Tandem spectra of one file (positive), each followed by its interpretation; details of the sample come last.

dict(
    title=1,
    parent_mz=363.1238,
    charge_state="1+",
    ions=[(363.124, 100, "C17H24NaO5S+ precursor"), (283.130, 20, "C16H20NaO3+ loss of CH4O2S"), (261.149, 8, "C16H21O3+"), (243.138, 4, "C16H19O2+"), (284.134, 2), (215.144, 2, "C15H19O+"), (133.101, 2, "C10H13+"), (99.044, 2, "C5H7O2+"), (102.982, 1), (262.152, 1), (225.127, 1)]
)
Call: Likely formula C17H24O5S ([M+Na]+, ion C17H24NaO5S+). Another ion of the same compound would help confirm this. Observed at 266 s.

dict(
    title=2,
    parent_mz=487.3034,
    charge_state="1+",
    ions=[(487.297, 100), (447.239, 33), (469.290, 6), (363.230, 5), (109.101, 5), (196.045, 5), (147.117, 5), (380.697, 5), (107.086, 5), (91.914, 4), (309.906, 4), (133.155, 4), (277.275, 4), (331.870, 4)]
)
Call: Small ions: 147.117 C11H15+, 109.101 C8H13+, 107.086 C8H11+. No formula scored well. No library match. Observed at 262 s.

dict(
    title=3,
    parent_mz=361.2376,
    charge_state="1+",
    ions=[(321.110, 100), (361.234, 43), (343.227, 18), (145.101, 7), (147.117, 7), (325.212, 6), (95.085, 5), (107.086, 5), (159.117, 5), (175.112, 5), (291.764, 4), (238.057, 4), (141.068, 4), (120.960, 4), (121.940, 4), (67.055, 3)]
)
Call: Composition C22H33O4+; not identified further. A better scan would help confirm this. Some main peaks are unassigned, so the spectrum may be mixed. Observed at 256 s.

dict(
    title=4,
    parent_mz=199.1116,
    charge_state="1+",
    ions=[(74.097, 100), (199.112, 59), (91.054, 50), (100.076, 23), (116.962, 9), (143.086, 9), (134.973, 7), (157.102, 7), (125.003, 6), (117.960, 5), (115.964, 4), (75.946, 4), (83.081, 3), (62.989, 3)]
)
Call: Composition C14H15O+; not identified further. A better scan would help confirm this. Observed at 266 s.

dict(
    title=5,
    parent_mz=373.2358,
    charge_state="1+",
    ions=[(373.236, 100, "C21H34NaO4+ precursor"), (355.264, 87), (159.117, 22, "C12H15+"), (161.133, 20, "C12H17+"), (81.070, 17, "C6H9+"), (147.117, 17, "C11H15+"), (107.086, 17, "C8H11+"), (133.102, 15, "C10H13+"), (145.101, 15, "C11H13+"), (337.254, 13), (119.086, 12, "C9H11+"), (135.117, 12, "C10H15+"), (356.267, 11), (173.133, 11, "C13H17+"), (105.070, 10, "C8H9+"), (199.149, 9, "C15H19+"), (213.164, 9, "C16H21+"), (93.070, 9, "C7H9+"), (121.102, 8, "C9H13+"), (99.044, 8, "C5H7O2+"), (185.133, 8, "C14H17+"), (175.149, 8, "C13H19+"), (95.086, 8, "C7H11+"), (131.086, 7, "C10H11+"), (247.170, 7, "C16H23O2+"), (354.254, 4), (109.101, 4, "C8H13+"), (227.180, 4, "C17H23+"), (355.222, 4), (149.133, 3), (97.065, 3), (143.086, 3), (193.122, 3), (241.195, 3), (207.138, 3), (336.240, 3)]
)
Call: Tentative composition C21H34NaO4+. Observed at 260 s.
Chance of each structure for C21H34O4 [M+Na]+: Tetrahydrocorticosterone, CC12CC(O)C3C(CCC4CC(O)CCC43C)C1CCC2C(=O)CO (0.38); none of these (0.62)

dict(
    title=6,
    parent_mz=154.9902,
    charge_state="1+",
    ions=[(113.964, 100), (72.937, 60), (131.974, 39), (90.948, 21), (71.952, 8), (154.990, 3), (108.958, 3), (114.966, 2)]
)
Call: Likely inorganic or metal-containing ion. Observed at 265 s.

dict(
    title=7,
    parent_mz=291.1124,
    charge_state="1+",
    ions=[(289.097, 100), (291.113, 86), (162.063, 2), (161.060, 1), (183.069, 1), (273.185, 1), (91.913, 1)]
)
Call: Tentative composition C18H15N2O2+. A better scan would help confirm this. Observed at 262 s.

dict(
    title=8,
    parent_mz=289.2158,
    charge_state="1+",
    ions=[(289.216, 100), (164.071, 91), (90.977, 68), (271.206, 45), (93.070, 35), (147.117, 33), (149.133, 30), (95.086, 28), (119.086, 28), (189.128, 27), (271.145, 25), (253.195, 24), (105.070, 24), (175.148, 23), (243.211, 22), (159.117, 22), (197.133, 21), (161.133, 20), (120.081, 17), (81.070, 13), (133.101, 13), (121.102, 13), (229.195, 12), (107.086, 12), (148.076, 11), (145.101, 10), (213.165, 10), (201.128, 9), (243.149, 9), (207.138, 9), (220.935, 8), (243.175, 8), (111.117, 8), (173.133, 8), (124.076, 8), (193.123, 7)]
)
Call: Losses from the precursor: H2O to 271.206, 2 H2O to 253.195, CH2O2 to 243.211, C2H4O2 to 229.195. Small ions: 161.133 C12H17+, 159.117 C12H15+, 149.133 C11H17+, 147.117 C11H15+, 145.101 C11H13+, 133.101 C10H13+, 121.102 C9H13+, 119.086 C9H11+, 111.117 C8H15+, 107.086 C8H11+, 105.070 C8H9+, 95.086 C7H11+, 93.070 C7H9+, 81.070 C6H9+. No formula scored well. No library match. Observed at 259 s.

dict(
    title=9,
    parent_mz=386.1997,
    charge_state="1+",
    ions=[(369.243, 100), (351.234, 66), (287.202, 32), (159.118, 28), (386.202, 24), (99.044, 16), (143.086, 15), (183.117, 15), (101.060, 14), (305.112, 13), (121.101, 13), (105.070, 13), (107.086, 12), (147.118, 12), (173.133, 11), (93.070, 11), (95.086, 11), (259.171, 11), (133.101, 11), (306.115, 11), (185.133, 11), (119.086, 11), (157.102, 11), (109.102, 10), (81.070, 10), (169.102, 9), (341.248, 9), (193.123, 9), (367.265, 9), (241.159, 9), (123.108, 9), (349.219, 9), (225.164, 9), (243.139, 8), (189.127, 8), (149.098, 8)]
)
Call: Small ions: 173.133 C13H17+, 143.086 C11H11+, 133.101 C10H13+, 121.101 C9H13+, 119.086 C9H11+, 109.102 C8H13+, 107.086 C8H11+, 105.070 C8H9+, 99.044 C5H7O2+, 95.086 C7H11+, 93.070 C7H9+, 81.070 C6H9+. No formula scored well. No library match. Observed at 266 s.

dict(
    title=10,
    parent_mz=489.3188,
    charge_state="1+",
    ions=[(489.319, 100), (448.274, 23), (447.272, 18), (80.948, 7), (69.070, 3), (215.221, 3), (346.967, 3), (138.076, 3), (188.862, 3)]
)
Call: Composition C27H46NaO6+; not identified further. A better scan would help confirm this. Observed at 256 s.

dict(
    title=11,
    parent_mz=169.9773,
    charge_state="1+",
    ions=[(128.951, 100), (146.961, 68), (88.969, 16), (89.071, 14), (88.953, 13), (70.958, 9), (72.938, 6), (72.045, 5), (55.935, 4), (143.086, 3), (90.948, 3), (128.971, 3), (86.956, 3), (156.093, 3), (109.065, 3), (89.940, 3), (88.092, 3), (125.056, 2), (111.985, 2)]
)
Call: Likely inorganic or metal-containing ion. Observed at 255 s.

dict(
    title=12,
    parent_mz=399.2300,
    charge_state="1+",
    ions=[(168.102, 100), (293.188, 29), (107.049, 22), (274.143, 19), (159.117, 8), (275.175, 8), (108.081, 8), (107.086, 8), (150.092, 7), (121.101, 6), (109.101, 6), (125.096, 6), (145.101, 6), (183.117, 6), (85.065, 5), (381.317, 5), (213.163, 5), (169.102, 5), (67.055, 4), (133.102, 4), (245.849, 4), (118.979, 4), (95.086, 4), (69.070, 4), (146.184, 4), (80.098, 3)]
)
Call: Small ions: 168.102 C9H14NO2+, 159.117 C12H15+, 150.092 C9H12NO+, 125.096 C8H13O+, 121.101 C9H13+, 109.101 C8H13+, 108.081 C7H10N+, 107.086 C8H11+, 107.049 C7H7O+, 85.065 C5H9O+. No formula scored well. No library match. Observed at 259 s.

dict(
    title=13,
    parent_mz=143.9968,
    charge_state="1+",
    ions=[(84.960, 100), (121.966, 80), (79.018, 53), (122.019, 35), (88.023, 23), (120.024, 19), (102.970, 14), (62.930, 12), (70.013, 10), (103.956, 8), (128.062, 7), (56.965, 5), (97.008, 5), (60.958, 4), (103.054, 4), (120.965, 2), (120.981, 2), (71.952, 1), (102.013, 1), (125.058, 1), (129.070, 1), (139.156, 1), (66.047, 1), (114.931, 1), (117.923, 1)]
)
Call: Likely inorganic or metal-containing ion. A better scan would help confirm this. Observed at 261 s.

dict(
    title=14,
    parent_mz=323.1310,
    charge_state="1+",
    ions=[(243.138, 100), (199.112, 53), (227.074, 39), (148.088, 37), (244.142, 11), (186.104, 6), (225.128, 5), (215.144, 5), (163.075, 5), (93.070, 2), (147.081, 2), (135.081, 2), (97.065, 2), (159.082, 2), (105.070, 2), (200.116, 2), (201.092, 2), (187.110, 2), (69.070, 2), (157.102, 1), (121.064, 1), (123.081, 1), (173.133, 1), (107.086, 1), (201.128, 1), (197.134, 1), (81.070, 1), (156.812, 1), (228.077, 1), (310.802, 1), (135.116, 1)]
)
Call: Candidate ion formulas, none certain: C17H23O4S+, score 0.80. Under C17H23O4S+: assigned ions: 243.138 C16H19O2+, 227.074 C11H15O3S+, 225.128 C16H17O+, 215.144 C15H19O+, 199.112 C14H15O+, 163.075 C10H11O2+. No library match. Observed at 264 s.

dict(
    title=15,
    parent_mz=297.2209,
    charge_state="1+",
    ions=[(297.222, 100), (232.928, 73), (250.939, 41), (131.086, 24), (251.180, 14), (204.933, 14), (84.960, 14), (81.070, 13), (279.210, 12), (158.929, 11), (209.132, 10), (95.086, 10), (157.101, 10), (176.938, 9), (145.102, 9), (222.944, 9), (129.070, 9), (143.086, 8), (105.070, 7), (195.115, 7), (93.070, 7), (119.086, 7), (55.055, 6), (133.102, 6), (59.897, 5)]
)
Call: Likely inorganic or metal-containing ion. Observed at 260 s.

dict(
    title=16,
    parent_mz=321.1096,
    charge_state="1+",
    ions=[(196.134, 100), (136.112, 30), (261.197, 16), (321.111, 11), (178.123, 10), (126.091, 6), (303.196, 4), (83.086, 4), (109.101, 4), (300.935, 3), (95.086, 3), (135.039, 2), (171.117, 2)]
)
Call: Tentative composition C18H18NaO4+. A better scan would help confirm this. Some main peaks are unassigned, so the spectrum may be mixed. Observed at 257 s.

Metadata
Sample origin: Rattus norvegicus
Instrument: Q Exactive
Preparation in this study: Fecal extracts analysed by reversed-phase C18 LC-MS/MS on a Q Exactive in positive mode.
Sample metadata: treatment: prebiotic diet; setting: normal light-dark cycle; material: feces
Data set: ONR Primary - Rat - fecal
MassIVE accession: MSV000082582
